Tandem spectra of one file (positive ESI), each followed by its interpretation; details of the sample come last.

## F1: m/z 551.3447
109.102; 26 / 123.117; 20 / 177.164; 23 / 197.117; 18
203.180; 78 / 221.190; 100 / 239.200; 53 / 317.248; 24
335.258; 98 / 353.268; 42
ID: Fragments with one fitting formula: 123.117 C9H15+, 109.102 C8H13+. Tentative formulas, best first: C28H47N4O7+, score 0.11; C26H52N2O8P+, score 0.09. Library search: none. RT 301 s.

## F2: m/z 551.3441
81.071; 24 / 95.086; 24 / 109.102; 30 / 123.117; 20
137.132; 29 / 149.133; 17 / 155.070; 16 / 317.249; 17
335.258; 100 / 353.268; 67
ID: Fragments with one fitting formula: 149.133 C11H17+, 137.132 C10H17+, 123.117 C9H15+, 109.102 C8H13+, 95.086 C7H11+, 81.071 C6H9+. Tentative formulas, best first: C28H47N4O7+, score 0.14. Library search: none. RT 299 s.

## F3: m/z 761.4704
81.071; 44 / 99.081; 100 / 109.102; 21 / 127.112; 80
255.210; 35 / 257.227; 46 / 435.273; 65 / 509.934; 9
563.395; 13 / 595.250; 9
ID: Best ion formula, uncertain: C39H69O14+. A better scan would help confirm this. (p = 0.58). RT 301 s.
Assigned peaks: m/z 563.395 C33H55O7+; m/z 435.273 C25H39O6+; m/z 257.227 C19H29+; m/z 255.210 C19H27+; m/z 127.112 C8H15O+; m/z 109.102 C8H13+; m/z 99.081 C6H11O+; m/z 81.071 C6H9+

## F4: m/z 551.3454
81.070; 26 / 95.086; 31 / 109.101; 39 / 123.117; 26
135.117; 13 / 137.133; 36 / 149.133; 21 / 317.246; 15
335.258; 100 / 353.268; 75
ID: Fragments with one fitting formula: 149.133 C11H17+, 137.133 C10H17+, 135.117 C10H15+, 123.117 C9H15+, 109.101 C8H13+, 95.086 C7H11+, 81.070 C6H9+. Tentative formulas, best first: C26H52N2O8P+, score 0.13. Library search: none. RT 298 s.

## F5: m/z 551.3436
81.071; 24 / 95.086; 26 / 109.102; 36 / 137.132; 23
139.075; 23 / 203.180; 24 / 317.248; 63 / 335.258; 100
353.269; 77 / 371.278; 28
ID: Fragments with one fitting formula: 137.132 C10H17+, 109.102 C8H13+, 95.086 C7H11+, 81.071 C6H9+. Tentative formulas, best first: C28H47N4O7+, score 0.11. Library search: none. RT 307 s.

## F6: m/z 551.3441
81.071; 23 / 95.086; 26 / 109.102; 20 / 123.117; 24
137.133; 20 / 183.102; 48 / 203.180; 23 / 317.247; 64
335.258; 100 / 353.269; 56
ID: Fragments with one fitting formula: 137.133 C10H17+, 123.117 C9H15+, 109.102 C8H13+, 95.086 C7H11+, 81.071 C6H9+. Tentative formulas, best first: C28H47N4O7+, score 0.15. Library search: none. RT 306 s.

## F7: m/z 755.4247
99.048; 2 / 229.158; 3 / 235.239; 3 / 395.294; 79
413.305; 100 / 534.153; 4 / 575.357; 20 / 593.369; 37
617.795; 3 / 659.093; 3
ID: Best ion formula, uncertain: C39H63O14+. A better scan would help confirm this. (p = 0.85). RT 308 s.
Assigned peaks: m/z 593.369 C33H53O9+; m/z 575.357 C33H51O8+; m/z 413.305 C27H41O3+; m/z 395.294 C27H39O2+

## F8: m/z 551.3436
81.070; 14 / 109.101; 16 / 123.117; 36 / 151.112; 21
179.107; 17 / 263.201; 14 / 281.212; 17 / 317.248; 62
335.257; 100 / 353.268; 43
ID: Fragments with one fitting formula: 123.117 C9H15+, 109.101 C8H13+, 81.070 C6H9+. Tentative formulas, best first: C28H47N4O7+, score 0.11. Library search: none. RT 303 s.

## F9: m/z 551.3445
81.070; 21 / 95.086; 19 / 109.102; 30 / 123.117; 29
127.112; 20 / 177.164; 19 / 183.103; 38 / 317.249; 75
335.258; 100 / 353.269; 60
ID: Fragments with one fitting formula: 123.117 C9H15+, 109.102 C8H13+, 95.086 C7H11+, 81.070 C6H9+. Tentative formulas, best first: C28H47N4O7+, score 0.15. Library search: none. RT 305 s.

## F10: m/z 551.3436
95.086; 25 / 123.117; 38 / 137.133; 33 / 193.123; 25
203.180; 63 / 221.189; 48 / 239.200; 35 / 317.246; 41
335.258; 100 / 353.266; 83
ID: Fragments with one fitting formula: 137.133 C10H17+, 123.117 C9H15+, 95.086 C7H11+. Tentative formulas, best first: C28H47N4O7+, score 0.08. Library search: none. RT 300 s.

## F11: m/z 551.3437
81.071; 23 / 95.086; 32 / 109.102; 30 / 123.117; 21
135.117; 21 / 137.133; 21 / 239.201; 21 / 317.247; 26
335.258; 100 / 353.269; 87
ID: Fragments with one fitting formula: 137.133 C10H17+, 135.117 C10H15+, 123.117 C9H15+, 109.102 C8H13+, 95.086 C7H11+, 81.071 C6H9+. Tentative formulas, best first: C28H47N4O7+, score 0.09. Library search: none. RT 299 s.

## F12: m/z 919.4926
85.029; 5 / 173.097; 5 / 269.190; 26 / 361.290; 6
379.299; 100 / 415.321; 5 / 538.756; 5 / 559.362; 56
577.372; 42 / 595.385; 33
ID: C45H75O19+; most likely C45H74O19 as [M+H]+. No structure assigned. (p = 0.71). RT 303 s.
Assigned peaks: m/z 595.385 C33H55O9+; m/z 577.372 C33H53O8+; m/z 559.362 C33H51O7+; m/z 415.321 C27H43O3+; m/z 379.299 C27H39O+; m/z 361.290 C27H37+; m/z 269.190 C19H25O+; m/z 173.097 C12H13O+; m/z 85.029 C4H5O2+

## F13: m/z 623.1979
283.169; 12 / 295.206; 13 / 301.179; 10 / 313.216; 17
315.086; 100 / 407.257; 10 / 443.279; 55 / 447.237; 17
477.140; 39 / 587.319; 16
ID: [M+H]+ of C29H34O15; probably Pectolinarin, COc1ccc(-c2cc(=O)c3c(O)c(OC)c(OC4OC(COC5OC(C)C(O)C(O)C5O)C(O)C(O)C4O)cc3o2)cc1 or a near isomer. (p = 0.82). RT 298 s.
Assigned peaks: m/z 477.140 C23H25O11+; m/z 315.086 C17H15O6+; m/z 313.216 C21H29O2+; m/z 301.179 C19H25O3+; m/z 295.206 C21H27O+; m/z 283.169 C19H23O2+

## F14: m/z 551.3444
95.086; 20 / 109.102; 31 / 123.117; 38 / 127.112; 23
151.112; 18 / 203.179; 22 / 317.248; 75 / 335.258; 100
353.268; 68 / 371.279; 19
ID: Fragments with one fitting formula: 123.117 C9H15+, 109.102 C8H13+, 95.086 C7H11+. Tentative formulas, best first: C28H47N4O7+, score 0.11. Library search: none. RT 305 s.

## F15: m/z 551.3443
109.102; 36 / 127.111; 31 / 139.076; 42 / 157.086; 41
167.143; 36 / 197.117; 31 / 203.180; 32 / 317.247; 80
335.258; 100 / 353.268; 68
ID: Fragments with one fitting formula: 167.143 C11H19O+, 109.102 C8H13+. Tentative formulas, best first: C28H47N4O7+, score 0.11. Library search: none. RT 308 s.

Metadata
Source: Beaucarnea recurvata
Mass spectrometer: Orbitrap Fusion
This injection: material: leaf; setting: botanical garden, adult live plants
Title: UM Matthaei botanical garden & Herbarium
Tags: Plant peptides
